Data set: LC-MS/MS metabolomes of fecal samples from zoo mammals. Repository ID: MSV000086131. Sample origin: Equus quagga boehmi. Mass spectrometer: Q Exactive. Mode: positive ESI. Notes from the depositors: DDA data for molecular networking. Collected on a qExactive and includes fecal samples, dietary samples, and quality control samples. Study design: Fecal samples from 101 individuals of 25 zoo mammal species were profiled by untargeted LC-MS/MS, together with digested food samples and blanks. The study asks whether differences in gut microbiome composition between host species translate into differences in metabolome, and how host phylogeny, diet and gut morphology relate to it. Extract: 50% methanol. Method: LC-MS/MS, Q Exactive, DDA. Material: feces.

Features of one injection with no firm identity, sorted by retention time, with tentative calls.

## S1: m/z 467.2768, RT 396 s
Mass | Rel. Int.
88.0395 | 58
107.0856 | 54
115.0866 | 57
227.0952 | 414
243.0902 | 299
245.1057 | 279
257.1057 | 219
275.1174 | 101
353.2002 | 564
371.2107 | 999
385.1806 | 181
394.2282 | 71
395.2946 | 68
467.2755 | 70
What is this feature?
Low-mass fragments fit 115.0866 C5H11N2O+, 107.0856 C8H11+, 88.0395 C3H6NO2+.

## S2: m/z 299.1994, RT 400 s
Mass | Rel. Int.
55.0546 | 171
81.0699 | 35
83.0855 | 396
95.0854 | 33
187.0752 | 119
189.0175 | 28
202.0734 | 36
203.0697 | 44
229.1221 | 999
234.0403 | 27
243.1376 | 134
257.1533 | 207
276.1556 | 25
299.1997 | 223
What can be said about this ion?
Precursor loses C3H6 to 257.1533, C4H8 to 243.1376. Assigned ions: 257.1533 C17H21O2+, 229.1221 C15H17O2+, 83.0855 C6H11+, 55.0546 C4H7+. Ion C20H27O2+, likely [M+H]+ of C20H26O2; structure open. (p = 0.71).
Structure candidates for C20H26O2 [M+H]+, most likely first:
0.21 CC(C)=CCCc1c(C)ccc2cc(C(C)C)c(O)c(O)c12
0.18 Cc1ccc2cc(C(C)C)c(O)c3c2c1CCCC(C)(C)O3
0.07 Cc1c2c(cc3cc(C(C)C)c(O)c(O)c13)C(C)(C)CCC2
0.05 CC(C)c1cc2c(c3c1OCO3)C1(C)CCCC(C)(C)C1=C2
0.04 CC(C)c1c(O)ccc2c1C(=O)C=C1C(C)(C)CCCC12C
0.45 other

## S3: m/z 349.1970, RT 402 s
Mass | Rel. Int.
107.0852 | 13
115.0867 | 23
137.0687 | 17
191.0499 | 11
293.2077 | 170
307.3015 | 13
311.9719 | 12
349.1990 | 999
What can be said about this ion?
Best ion formula, uncertain: C18H30NaO5+. Another ion of the same compound would help confirm this. (p = 0.53)

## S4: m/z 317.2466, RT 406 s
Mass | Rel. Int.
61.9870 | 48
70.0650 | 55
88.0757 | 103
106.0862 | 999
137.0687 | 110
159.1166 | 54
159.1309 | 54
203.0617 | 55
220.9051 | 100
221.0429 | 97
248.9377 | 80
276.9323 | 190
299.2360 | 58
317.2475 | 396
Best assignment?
The ion is C21H33O2+. A better scan would help confirm this. Some main peaks are unassigned, so the spectrum may be mixed.

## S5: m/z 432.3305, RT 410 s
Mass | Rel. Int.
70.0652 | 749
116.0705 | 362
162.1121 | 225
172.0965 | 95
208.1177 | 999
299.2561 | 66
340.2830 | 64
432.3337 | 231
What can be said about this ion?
Best ion formula, uncertain: C23H46NO6+. (p = 0.57)

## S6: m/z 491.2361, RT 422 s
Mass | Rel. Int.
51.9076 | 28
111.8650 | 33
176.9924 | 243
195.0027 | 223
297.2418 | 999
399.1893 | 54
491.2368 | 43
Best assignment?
Fragments: 399.1893 C18H33NaO6P+, 297.2418 C18H33O3+, 195.0027 C3H9NaO6P+, 176.9924 C3H7NaO5P+. Tentatively the lipid LPG 15:1 (C21H41O9P, [M+Na]+). (p = 0.61)

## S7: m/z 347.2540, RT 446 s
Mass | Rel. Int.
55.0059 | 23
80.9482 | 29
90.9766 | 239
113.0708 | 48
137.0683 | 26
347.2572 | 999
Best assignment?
The ion is C20H36NaO3+. Another ion of the same compound would help confirm this.

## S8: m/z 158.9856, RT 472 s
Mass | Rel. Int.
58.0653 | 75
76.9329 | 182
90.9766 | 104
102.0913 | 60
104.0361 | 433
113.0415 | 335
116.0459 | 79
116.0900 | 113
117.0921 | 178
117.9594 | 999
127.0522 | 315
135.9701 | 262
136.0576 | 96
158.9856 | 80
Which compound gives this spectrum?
No annotation.

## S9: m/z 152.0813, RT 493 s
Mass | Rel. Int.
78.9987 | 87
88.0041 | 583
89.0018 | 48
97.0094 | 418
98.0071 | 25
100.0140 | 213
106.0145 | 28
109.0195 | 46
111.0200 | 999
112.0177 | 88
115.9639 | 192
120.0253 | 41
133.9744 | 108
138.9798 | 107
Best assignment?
Best ion formula, uncertain: C7H10N3O+. This spectrum alone may not be enough to confirm it. Some main peaks are unassigned, so the spectrum may be mixed.

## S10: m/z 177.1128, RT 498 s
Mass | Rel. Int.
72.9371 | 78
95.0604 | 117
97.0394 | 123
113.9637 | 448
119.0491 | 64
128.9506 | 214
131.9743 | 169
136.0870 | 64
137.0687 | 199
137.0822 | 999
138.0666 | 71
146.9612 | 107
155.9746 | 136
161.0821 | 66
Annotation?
Fragment formulas: 137.0822 C6H9N4+, 95.0604 C5H7N2+. Best ion formula, uncertain: C9H13N4+. Some main peaks are unassigned, so the spectrum may be mixed.

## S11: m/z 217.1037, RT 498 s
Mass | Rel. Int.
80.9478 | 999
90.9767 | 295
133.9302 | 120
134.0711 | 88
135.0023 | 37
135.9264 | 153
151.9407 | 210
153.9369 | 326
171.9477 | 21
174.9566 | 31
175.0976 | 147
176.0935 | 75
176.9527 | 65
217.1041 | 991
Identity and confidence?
Reads as inorganic or metal-containing ion. (p = 0.80)

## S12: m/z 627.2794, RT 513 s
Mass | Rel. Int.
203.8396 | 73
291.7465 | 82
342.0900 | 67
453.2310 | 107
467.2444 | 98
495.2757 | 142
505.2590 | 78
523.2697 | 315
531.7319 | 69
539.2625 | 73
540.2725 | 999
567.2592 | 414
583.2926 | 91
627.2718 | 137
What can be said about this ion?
Precursor loses C2H4O2 to 567.2592. Main product ions: 583.2926 C34H39N4O5+, 567.2592 C33H35N4O5+, 453.2310 C33H29N2+. Likely CCC1c2cc3[nH]c4c(c3C)C(=O)C(O)(C(=O)OC)c4c3nc(cc4[nH]c(cc(n2)C1C)c(C(C)=O)c4C)C(C)C3CCC(=O)O (C35H38N4O7, [M+H]+). (p = 0.73).
Structure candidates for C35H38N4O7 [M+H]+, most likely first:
0.73 CCC1c2cc3[nH]c4c(c3C)C(=O)C(O)(C(=O)OC)c4c3nc(cc4[nH]c(cc(n2)C1C)c(C(C)=O)c4C)C(C)C3CCC(=O)O
0.27 other

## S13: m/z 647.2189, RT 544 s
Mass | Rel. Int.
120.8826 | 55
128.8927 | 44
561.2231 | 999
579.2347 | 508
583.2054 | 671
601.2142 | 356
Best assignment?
Precursor loses CH2O2 to 601.2142, CH2O2 + H2O to 583.2054. Tentative formulas, best first: C32H36N2NaO11+ (88% of fragment height).

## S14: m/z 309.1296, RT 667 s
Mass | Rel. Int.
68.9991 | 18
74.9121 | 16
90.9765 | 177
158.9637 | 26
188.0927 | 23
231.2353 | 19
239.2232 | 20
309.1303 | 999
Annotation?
Reads as siloxane background ion. A better scan would help confirm this. (p = 0.93)

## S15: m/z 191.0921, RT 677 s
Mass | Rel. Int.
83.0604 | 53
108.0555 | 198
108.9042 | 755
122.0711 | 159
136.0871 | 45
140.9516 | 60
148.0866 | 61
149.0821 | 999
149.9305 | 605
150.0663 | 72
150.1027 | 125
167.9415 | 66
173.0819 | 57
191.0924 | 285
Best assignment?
Precursor loses C2H2O to 149.0821. Fragment formulas: 149.0821 C7H9N4+, 108.0555 C5H6N3+. The ion is C9H11N4O+.

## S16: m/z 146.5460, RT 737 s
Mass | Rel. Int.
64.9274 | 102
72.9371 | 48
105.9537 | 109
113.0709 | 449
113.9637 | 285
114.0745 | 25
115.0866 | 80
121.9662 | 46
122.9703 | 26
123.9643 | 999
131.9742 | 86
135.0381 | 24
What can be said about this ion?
Reads as inorganic or metal-containing ion. (p = 0.80)

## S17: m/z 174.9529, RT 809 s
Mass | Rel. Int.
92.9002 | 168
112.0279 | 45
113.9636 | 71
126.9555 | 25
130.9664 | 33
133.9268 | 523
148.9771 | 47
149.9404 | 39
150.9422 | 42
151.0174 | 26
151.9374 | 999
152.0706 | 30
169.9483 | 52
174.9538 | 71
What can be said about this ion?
Reads as inorganic or metal-containing ion. (p = 0.80)
